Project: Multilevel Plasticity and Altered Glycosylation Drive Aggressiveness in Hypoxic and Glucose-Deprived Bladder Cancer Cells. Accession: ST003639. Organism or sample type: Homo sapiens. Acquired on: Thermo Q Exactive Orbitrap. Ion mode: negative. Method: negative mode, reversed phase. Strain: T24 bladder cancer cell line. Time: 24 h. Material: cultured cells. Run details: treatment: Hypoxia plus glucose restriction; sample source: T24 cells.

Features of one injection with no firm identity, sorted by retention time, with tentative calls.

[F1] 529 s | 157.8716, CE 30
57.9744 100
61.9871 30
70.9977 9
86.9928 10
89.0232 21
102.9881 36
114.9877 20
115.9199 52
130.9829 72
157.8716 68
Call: Likely inorganic or metal-containing ion. Estimated probability 0.80. The spectrum may be mixed.

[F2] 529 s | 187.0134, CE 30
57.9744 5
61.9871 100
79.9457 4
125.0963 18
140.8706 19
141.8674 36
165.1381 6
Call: Likely inorganic or metal-containing ion. Estimated probability 0.80. The spectrum may be mixed.

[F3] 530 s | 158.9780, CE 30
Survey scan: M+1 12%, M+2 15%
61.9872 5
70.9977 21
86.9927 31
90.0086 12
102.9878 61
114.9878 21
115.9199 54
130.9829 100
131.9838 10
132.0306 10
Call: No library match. No formula scored well. Precursor loses CO to 130.9829, CO2 to 114.9878.

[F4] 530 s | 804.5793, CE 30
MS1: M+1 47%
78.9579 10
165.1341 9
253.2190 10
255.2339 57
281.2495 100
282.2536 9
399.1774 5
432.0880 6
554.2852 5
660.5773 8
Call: Probably PC 34:1, C42H82NO8P, as [M+HCOO]-. Estimated probability 0.87.
Fragment ions: 253.2190 = C16H29O2-; 255.2339 = C16H31O2-; 281.2495 = C18H33O2-

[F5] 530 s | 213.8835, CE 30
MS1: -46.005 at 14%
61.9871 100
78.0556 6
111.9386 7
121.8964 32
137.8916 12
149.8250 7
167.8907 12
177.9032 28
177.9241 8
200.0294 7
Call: Likely inorganic or metal-containing ion. Estimated probability 0.80.

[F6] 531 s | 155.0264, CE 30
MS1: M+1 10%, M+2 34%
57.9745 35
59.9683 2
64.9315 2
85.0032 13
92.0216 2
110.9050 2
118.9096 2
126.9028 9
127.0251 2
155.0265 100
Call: Likely inorganic or metal-containing ion. Estimated probability 0.80.

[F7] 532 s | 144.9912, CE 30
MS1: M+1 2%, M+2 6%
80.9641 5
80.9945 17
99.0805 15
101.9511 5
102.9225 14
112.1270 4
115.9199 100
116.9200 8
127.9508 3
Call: Likely inorganic or metal-containing ion. Estimated probability 0.80.

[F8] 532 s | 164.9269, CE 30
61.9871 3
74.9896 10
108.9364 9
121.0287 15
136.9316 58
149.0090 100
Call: Likely inorganic or metal-containing ion. This scan alone may not settle the call. Estimated probability 0.78. The spectrum may be mixed.

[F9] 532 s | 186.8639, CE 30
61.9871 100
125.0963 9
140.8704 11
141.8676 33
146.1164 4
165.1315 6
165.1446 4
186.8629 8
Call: Likely inorganic or metal-containing ion. Estimated probability 0.80. The spectrum may be mixed.

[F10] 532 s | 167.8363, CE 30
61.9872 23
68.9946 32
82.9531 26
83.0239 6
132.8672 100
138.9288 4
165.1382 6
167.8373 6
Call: Likely inorganic or metal-containing ion. Estimated probability 0.80.

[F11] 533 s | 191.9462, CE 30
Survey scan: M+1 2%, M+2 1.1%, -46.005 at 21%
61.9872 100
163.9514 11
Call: Likely inorganic or metal-containing ion. This scan alone may not settle the call. Estimated probability 0.78.

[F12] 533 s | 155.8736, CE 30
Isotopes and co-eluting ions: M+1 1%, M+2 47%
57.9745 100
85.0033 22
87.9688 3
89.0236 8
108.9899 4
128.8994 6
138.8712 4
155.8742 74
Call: Likely inorganic or metal-containing ion. Estimated probability 0.80.

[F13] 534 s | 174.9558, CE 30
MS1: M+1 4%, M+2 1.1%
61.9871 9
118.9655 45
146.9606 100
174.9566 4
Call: Likely inorganic or metal-containing ion. Estimated probability 0.80.

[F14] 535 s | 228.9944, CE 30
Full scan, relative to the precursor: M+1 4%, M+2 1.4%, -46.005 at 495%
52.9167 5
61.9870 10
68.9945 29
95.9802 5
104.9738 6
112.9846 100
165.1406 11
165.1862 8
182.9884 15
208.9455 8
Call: The ion is C4H3F6O4-. This ion alone may not settle the call.

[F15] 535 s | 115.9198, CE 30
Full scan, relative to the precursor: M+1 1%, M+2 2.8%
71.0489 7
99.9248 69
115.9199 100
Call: Likely inorganic or metal-containing ion. This scan alone may not settle the call. Estimated probability 0.78.
